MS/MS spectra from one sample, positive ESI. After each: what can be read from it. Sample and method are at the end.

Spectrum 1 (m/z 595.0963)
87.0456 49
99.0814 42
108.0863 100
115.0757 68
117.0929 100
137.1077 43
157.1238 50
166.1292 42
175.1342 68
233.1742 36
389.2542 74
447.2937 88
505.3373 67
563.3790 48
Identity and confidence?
Low-mass fragments fit 117.0929 C6H13O2+, 87.0456 C4H7O2+. No confident formula. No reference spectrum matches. It comes off at 10.4 min.

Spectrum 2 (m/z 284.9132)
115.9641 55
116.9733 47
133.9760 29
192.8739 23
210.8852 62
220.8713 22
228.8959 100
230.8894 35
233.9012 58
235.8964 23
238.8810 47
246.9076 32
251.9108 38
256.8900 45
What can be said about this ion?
Likely inorganic or metal-containing ion. It comes off at 10.6 min.

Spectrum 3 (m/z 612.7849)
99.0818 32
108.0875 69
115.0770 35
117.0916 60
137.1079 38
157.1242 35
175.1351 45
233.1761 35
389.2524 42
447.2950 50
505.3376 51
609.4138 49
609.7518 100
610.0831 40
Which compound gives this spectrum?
Low-mass fragments fit 157.1242 C9H17O2+. No confident formula. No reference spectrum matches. It comes off at 10.6 min.

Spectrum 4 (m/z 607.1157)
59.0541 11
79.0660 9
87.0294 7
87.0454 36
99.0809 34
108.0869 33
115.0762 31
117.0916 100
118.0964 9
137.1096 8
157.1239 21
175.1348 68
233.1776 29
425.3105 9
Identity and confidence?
Low-mass fragments fit 87.0454 C4H7O2+. No confident formula. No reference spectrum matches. It comes off at 10.6 min.

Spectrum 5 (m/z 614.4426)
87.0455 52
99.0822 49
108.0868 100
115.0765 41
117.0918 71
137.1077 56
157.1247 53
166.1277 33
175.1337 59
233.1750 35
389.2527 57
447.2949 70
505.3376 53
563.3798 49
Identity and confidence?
Low-mass fragments fit 99.0822 C6H11O+, 87.0455 C4H7O2+. No confident formula. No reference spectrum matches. It comes off at 10.7 min.

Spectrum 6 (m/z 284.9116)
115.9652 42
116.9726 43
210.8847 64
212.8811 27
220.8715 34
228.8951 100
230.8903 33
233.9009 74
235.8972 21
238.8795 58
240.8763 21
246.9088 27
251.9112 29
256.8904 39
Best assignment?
Likely inorganic or metal-containing ion. It comes off at 11.1 min.

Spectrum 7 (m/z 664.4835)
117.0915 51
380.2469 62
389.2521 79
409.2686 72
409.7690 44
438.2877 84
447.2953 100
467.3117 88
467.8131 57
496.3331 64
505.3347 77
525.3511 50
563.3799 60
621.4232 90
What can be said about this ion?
Ion formula probably C35H71NO8P+. This ion alone may not settle the call. It comes off at 11.2 min.

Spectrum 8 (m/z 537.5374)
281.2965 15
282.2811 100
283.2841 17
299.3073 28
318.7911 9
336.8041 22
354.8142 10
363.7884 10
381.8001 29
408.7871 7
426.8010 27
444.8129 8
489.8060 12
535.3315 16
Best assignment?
[M+H]+ of C34H68N2O2; a weak lead is N-[2-(hexadecanoylamino)ethyl]hexadecanamide, CCCCCCCCCCCCCCCC(=O)NCCNC(=O)CCCCCCCCCCCCCCC or something close to it. Class: Fatty Acyls. It comes off at 11.3 min.
Fragment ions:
- 281.2965: C18H37N2+
- 282.2811: C18H36NO+
- 299.3073: C18H39N2O+
Chance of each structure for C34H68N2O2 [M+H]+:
- N-[2-(hexadecanoylamino)ethyl]hexadecanamide, CCCCCCCCCCCCCCCC(=O)NCCNC(=O)CCCCCCCCCCCCCCC 0.65
- other 0.35

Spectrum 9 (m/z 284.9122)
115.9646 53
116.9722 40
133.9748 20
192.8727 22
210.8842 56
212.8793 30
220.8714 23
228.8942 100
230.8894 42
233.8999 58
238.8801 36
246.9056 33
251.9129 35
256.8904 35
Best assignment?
Likely inorganic or metal-containing ion. It comes off at 11.6 min.

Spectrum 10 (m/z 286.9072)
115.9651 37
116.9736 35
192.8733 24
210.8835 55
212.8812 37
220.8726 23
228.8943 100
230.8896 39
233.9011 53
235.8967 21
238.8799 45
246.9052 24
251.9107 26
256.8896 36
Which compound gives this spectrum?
Likely inorganic or metal-containing ion. It comes off at 11.6 min.

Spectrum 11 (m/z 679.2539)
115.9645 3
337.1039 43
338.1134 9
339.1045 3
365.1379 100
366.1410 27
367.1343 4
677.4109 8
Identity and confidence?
Candidate ion formulas, none certain: C40H39O10+ 0.21. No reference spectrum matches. It comes off at 12.0 min.

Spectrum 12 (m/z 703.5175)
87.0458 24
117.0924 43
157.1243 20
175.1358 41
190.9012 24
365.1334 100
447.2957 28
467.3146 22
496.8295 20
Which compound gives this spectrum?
Low-mass fragments fit 157.1243 C9H17O2+, 87.0458 C4H7O2+. No confident formula. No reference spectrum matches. It comes off at 12.1 min.

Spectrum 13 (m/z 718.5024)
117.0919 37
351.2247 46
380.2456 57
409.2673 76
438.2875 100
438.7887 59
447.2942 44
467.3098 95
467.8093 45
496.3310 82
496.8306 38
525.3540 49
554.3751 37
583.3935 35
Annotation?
Candidate ion formulas, none certain: C38H73NO9P+ 0.14. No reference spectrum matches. It comes off at 12.1 min.

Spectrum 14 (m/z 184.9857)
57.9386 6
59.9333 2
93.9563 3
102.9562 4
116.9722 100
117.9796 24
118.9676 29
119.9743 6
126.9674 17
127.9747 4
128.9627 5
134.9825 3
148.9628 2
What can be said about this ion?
Likely inorganic or metal-containing ion. It comes off at 12.2 min.

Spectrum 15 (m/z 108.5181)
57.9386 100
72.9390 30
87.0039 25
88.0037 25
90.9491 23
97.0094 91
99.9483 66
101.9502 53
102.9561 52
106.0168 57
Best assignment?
Likely inorganic or metal-containing ion. A better scan would help confirm this. It comes off at 12.2 min.

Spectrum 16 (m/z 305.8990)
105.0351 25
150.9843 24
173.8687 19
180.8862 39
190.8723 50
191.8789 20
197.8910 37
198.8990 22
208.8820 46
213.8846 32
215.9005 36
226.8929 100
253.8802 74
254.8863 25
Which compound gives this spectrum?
Likely inorganic or metal-containing ion. It comes off at 12.4 min.

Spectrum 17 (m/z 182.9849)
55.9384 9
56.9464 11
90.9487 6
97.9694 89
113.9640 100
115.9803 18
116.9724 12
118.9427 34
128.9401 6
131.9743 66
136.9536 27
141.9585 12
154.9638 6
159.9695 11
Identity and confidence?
Likely inorganic or metal-containing ion. It comes off at 12.4 min.

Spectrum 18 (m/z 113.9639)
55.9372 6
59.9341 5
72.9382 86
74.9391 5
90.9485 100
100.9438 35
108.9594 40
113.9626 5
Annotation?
Likely inorganic or metal-containing ion. It comes off at 12.4 min.

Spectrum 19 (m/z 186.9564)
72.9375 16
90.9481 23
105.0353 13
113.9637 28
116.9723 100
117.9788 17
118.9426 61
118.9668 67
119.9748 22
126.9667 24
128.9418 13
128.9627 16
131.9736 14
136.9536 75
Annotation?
Likely inorganic or metal-containing ion. It comes off at 12.5 min.

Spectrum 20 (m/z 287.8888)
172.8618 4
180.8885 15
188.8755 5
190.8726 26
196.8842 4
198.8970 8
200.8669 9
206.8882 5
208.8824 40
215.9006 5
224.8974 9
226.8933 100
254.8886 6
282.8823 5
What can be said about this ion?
Likely inorganic or metal-containing ion. It comes off at 12.5 min.

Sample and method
Organism: Homo sapiens
Instrument: maXis
Study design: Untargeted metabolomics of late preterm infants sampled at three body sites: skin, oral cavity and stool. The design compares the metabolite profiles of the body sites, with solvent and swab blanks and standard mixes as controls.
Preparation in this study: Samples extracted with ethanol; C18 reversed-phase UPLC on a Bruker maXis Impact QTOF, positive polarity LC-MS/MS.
Clinical group: healthy late preterm infant
Material: skin swab
Method: C18 RP-UPLC maXis Impact positive mode
